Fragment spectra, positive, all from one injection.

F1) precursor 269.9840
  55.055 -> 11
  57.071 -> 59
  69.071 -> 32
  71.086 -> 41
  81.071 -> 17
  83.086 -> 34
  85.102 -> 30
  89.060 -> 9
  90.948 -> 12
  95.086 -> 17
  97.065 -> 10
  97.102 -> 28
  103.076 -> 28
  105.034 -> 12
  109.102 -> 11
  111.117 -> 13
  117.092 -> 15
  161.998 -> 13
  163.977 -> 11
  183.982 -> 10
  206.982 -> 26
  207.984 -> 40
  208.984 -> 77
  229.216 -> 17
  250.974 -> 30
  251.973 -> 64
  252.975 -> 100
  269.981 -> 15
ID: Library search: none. No formula scored well. Precursor loses H2O to 251.973. By mass alone: 69.071 C5H9+, 57.071 C4H9+, 55.055 C4H7+. Retention 0.5 min.

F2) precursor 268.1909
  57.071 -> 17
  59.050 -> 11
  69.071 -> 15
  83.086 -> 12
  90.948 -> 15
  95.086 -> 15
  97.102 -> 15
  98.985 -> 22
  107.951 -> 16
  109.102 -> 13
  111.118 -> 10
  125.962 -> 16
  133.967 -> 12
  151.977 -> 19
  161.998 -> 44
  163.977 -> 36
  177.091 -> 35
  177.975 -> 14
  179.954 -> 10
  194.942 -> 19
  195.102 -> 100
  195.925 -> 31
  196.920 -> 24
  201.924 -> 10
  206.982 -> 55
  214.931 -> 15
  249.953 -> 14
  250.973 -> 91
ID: C15H26NO3+; most likely C15H22O3 as [M+NH4]+. No structure assigned. Some main peaks are unassigned, so the spectrum may be mixed. Retention 0.5 min.

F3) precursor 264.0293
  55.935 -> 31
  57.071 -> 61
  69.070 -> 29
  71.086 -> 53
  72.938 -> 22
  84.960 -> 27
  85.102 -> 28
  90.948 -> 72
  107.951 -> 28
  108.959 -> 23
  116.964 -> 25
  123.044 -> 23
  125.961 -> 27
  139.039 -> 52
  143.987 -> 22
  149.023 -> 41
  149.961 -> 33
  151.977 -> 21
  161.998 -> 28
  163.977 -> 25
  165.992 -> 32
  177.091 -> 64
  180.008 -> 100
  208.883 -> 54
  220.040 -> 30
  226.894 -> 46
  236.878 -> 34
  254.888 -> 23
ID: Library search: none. No formula scored well. Precursor loses CO2 to 220.040. By mass alone: 69.070 C5H9+, 57.071 C4H9+. Retention 0.5 min.

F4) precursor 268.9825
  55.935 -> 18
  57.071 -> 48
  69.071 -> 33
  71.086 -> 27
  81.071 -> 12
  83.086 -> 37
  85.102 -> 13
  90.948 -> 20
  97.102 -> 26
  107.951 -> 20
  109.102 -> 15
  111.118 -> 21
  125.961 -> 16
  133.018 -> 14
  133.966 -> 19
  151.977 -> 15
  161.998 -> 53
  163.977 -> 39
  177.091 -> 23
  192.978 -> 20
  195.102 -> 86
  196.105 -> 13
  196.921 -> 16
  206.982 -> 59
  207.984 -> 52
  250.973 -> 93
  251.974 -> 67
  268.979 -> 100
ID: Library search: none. No formula scored well. Precursor loses H2O to 250.973. By mass alone: 57.071 C4H9+. Retention 0.6 min.

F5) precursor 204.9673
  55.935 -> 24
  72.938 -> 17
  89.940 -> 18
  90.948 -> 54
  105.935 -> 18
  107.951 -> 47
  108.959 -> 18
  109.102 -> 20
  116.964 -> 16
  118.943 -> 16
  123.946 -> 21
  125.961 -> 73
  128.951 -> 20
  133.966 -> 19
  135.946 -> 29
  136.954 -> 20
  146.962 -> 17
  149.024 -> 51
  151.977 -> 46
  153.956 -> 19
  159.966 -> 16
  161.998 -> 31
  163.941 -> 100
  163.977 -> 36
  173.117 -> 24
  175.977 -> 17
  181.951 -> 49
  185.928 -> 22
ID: Likely inorganic or metal-containing ion. Confidence 0.80. Retention 0.6 min.

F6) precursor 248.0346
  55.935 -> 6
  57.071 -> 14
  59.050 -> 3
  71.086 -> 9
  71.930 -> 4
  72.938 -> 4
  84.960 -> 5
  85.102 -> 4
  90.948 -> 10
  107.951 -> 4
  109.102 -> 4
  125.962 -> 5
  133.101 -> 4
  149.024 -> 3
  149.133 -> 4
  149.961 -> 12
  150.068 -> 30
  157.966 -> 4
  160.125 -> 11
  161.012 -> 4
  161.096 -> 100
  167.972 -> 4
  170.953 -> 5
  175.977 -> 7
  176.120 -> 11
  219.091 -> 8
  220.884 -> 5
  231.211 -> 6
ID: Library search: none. No formula scored well. By mass alone: 57.071 C4H9+. Retention 0.8 min.

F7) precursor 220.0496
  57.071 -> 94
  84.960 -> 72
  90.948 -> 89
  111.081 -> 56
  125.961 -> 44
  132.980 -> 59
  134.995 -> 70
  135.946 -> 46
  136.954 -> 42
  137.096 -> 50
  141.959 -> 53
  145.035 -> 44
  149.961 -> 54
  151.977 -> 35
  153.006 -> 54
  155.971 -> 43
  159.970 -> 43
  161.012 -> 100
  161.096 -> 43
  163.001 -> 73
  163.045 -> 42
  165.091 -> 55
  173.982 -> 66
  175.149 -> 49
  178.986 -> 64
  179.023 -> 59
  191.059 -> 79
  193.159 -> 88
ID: Probably not a sample metabolite as such: calcium adduct ion, CaC7H13N2O2Na+. Confidence 0.53. Retention 0.5 min.

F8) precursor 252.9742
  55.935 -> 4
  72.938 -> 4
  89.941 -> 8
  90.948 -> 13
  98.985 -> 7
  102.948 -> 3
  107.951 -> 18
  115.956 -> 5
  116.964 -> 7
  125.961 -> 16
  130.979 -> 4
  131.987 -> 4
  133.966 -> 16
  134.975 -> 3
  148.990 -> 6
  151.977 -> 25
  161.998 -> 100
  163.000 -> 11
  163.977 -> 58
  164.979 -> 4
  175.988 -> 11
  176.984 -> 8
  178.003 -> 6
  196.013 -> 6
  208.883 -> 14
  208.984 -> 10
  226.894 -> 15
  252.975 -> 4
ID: Likely inorganic or metal-containing ion. Confidence 0.80. Retention 0.5 min.

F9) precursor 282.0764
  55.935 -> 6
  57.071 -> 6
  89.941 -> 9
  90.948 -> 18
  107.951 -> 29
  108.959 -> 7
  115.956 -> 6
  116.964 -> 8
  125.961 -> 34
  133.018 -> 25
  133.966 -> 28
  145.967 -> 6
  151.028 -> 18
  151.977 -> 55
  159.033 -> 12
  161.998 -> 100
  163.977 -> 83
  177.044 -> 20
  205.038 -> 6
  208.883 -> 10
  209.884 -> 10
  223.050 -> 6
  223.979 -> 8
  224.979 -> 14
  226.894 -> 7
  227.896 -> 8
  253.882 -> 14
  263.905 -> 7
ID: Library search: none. No formula scored well. By mass alone: 57.071 C4H9+. Retention 0.6 min.

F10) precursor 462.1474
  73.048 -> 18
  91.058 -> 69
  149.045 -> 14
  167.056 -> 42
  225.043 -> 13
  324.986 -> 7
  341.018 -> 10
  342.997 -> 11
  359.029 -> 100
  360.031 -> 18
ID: Likely siloxane background ion. Confidence 0.95. Retention 0.8 min.

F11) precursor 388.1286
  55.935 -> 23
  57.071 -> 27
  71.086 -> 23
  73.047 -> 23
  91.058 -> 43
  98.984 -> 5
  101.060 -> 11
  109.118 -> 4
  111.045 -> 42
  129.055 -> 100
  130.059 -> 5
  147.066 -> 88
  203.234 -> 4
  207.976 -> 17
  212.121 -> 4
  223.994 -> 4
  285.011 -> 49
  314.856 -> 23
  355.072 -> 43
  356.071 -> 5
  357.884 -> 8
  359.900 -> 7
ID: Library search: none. No formula scored well. By mass alone: 129.055 C6H9O3+, 111.045 C6H7O2+, 101.060 C5H9O2+, 71.086 C5H11+, 57.071 C4H9+. Retention 0.5 min.

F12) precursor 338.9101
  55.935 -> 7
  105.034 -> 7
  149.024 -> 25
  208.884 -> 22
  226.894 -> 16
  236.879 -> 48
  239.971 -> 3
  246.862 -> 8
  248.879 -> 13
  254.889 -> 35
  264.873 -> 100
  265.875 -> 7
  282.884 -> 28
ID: Likely inorganic or metal-containing ion. Confidence 0.80. Retention 0.5 min.

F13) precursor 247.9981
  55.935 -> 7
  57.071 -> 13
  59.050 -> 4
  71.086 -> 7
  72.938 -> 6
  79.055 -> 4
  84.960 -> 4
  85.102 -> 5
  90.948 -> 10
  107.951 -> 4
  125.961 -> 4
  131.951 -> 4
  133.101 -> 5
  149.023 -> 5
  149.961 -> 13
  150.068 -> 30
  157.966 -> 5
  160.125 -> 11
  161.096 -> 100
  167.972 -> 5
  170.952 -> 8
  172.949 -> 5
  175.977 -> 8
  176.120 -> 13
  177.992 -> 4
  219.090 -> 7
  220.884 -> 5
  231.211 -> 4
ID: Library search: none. No formula scored well. Retention 0.6 min.

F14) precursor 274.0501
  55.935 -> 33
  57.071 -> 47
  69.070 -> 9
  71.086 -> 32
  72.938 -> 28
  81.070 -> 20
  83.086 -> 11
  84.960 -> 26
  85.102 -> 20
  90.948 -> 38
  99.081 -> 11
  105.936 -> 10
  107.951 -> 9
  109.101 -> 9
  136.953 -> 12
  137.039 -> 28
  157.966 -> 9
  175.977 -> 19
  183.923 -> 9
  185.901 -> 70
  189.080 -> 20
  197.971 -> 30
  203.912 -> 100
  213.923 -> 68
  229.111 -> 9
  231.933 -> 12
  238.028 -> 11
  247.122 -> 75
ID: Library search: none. No formula scored well. By mass alone: 99.081 C6H11O+, 83.086 C6H11+, 81.070 C6H9+, 71.086 C5H11+, 69.070 C5H9+, 57.071 C4H9+. Retention 0.6 min.

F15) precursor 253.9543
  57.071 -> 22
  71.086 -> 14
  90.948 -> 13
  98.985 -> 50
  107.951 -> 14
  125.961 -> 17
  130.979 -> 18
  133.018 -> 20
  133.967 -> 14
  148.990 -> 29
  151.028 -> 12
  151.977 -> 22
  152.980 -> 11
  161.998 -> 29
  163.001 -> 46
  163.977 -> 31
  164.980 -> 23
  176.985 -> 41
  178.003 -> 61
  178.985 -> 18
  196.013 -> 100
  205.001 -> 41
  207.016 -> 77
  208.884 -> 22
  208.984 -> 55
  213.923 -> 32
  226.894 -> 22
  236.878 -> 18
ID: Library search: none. No formula scored well. Retention 0.5 min.

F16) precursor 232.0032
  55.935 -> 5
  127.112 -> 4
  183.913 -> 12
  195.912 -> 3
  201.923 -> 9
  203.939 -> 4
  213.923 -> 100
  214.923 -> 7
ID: Likely inorganic or metal-containing ion. Confidence 0.80. Retention 0.6 min.

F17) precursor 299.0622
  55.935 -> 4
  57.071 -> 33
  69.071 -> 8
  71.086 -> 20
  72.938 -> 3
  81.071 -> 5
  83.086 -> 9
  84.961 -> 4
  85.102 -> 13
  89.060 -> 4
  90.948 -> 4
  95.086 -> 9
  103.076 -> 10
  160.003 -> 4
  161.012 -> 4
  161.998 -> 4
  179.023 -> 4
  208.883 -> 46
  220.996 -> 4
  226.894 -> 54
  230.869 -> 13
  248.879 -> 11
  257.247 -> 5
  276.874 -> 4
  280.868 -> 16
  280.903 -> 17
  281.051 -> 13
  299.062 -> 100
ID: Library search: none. No formula scored well. By mass alone: 95.086 C7H11+, 89.060 C4H9O2+, 85.102 C6H13+, 83.086 C6H11+, 81.071 C6H9+, 71.086 C5H11+, 69.071 C5H9+, 57.071 C4H9+. Retention 0.5 min.

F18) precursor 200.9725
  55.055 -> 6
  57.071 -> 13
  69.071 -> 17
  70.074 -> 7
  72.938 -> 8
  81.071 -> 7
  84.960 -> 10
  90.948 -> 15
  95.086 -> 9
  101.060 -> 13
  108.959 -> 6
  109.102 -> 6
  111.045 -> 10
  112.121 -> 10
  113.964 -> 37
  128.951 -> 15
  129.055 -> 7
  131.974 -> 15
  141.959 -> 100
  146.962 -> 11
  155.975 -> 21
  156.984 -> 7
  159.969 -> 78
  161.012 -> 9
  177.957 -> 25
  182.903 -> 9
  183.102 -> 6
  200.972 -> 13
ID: Likely inorganic or metal-containing ion. Confidence 0.80. Retention 0.6 min.

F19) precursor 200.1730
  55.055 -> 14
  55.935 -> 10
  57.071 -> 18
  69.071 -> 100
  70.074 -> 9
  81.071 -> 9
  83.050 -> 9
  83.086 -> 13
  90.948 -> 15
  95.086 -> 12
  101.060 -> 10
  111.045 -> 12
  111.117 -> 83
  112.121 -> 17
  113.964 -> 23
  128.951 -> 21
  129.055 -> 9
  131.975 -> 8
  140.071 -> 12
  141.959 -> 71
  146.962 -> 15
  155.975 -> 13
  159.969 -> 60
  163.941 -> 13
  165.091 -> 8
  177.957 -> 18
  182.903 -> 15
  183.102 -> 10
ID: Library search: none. No formula scored well. Retention 0.5 min.

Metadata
Source given for the study: environmental samples
Study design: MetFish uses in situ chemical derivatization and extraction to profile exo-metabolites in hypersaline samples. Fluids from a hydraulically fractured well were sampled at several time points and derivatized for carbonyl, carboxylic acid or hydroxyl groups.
Material: fracking fluid
Method: amino acid targeted analysis
Title: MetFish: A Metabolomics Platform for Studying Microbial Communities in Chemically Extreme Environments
